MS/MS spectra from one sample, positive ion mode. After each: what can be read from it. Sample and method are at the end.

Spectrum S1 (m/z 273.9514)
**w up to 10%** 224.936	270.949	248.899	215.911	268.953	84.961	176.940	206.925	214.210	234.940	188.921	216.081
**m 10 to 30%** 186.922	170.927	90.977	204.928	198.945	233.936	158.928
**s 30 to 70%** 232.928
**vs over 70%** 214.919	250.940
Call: Likely inorganic or metal-containing ion. Confidence 0.80. RT = 0.2 min

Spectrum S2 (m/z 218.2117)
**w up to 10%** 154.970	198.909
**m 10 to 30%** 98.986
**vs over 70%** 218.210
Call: Best ion formula, uncertain: C12H28NO2+. RT = 2.9 min

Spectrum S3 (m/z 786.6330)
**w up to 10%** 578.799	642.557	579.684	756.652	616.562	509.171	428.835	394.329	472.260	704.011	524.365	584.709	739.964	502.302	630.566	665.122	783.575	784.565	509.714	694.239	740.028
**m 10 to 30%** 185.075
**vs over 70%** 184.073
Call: Best ion formula, uncertain: C45H89NO7P+. Confidence 0.51. RT = 4.5 min.
Peak formulas, by exact mass: m/z 184.073 C5H15NO4P+; m/z 394.329 C24H44NO3+; m/z 616.562 C40H74NO3+; m/z 642.557 C38H77NO4P+

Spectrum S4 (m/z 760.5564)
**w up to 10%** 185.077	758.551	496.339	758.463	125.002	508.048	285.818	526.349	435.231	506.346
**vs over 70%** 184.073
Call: Best ion formula, uncertain: C40H79N3O8P+. Confidence 0.70. RT = 5.8 min.
Candidates for C40H79N3O8P [M+H]+, with the chance of each: CCCCCCCCCCCCCCCC(=O)OCC(COP(=O)(O)OCC[N+](C)(C)C)OC(=O)CCCCCCCCCCC1(CCCC)N=N1: 0.13; CCCCCCCCCCCCCC(=O)OCC(COP(=O)(O)OCC[N+](C)(C)C)OC(=O)CCCCC1(CCCCCCCCCCCC)N=N1: 0.06; CCCCCCCCCCCCCCCC(=O)OCC(COP(=O)(O)OCC[N+](C)(C)C)OC(=O)CCCCC1(CCCCCCCCCC)N=N1: 0.05; CCCCCCCCCCCCCC(=O)OCC(COP(=O)(O)OCC[N+](C)(C)C)OC(=O)CCCCCCCCCCCCC1(CCCC)N=N1: 0.05; not listed: 0.71

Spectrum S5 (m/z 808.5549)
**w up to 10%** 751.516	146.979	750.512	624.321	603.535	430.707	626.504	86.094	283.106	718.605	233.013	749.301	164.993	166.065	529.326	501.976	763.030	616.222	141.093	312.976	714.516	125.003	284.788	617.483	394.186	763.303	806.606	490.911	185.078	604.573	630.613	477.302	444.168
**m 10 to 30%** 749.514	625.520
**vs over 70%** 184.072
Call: Best ion formula, uncertain: C43H80NNaO9P+. This ion alone may not settle the call. Confidence 0.59. RT = 6.0 min.
Peak formulas, by exact mass: m/z 624.321 C30H52NNaO9P+

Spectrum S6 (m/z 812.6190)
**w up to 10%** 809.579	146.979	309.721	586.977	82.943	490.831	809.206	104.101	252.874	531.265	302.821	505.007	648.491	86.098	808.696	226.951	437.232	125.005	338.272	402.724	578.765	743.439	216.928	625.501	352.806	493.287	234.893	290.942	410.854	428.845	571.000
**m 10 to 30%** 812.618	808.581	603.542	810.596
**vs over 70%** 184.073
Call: Likely the lipid PC 38:3 (C46H86NO8P, [M+H]+). Confidence 0.80. RT = 7.4 min.
Peak formulas, by exact mass: m/z 86.098 C5H12N+; m/z 184.073 C5H15NO4P+; m/z 493.287 C24H46O8P+; m/z 812.618 C46H87NO8P+ precursor

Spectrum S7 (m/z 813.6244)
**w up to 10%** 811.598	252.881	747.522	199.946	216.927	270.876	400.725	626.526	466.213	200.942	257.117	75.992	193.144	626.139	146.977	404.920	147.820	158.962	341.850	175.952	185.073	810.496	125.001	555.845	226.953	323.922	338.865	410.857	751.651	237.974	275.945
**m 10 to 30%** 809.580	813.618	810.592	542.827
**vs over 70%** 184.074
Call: Likely the lipid PC 38:3 (C46H86NO8P, [M+H]+). The selected precursor is its M+1 isotope peak. Confidence 0.71. RT = 7.5 min

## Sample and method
Sample origin: Homo sapiens
Mass spectrometer: maXis
Preparation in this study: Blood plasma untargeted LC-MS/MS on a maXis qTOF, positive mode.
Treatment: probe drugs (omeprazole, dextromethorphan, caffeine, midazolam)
Clinical group: after antibiotics
Method: LC-MS/MS positive mode maXis
Time: 030 min after dosing
Material: blood plasma
Data set: INN - Drug Metabolism Blood
Keywords: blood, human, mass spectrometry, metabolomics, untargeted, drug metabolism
